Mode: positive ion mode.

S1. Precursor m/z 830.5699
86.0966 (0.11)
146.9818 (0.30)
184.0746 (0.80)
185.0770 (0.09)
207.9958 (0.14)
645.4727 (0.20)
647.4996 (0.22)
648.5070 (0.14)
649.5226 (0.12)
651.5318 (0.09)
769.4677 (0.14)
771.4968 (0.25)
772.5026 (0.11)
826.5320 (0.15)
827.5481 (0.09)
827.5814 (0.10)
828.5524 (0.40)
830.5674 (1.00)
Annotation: Ion formula probably C48H81NO8P+. It comes off at 781 s.

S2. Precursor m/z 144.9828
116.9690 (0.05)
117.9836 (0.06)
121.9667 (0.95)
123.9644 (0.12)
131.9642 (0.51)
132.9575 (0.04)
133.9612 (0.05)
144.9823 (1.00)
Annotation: Reads as inorganic or metal-containing ion. Confidence 0.80. It comes off at 773 s.

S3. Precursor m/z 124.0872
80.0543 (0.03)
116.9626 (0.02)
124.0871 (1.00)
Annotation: Ion formula probably C6H10N3+. Possibly formed in the source. It comes off at 784 s.

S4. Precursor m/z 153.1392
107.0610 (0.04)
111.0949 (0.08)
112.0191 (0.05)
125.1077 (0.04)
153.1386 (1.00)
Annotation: Ion formula probably C9H17N2+. A better scan would help confirm this. It comes off at 777 s.

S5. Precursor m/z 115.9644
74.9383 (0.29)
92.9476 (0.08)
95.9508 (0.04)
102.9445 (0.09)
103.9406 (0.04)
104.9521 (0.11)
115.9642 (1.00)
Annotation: Likely nickel adduct ion: NiC2H4NO+. Confidence 0.58. It comes off at 794 s.

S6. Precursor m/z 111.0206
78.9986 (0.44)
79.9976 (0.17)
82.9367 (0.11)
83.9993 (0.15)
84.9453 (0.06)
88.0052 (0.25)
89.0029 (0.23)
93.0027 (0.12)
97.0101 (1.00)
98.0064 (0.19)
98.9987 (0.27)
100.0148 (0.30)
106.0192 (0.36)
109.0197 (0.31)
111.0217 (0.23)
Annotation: Ion formula probably C2H8O3P+. A better scan would help confirm this. Some main peaks are unassigned, so the spectrum may be mixed. It comes off at 791 s.

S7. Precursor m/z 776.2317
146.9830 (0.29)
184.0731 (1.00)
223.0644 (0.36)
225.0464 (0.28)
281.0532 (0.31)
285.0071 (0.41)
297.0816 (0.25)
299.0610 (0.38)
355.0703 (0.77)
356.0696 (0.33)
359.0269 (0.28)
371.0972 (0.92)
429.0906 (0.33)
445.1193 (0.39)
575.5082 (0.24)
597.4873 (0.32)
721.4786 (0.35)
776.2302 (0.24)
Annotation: No annotation. It comes off at 784 s.

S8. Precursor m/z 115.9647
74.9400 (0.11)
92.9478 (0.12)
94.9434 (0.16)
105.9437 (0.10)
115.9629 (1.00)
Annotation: Reads as inorganic or metal-containing ion. Confidence 0.65. It comes off at 793 s.

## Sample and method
Sample origin: Mus musculus
MS platform: Bruker impact HD (Q-TOF)
Study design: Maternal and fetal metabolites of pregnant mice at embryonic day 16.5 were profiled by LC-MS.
Sample metadata: time: embryonic day 16.5
Project: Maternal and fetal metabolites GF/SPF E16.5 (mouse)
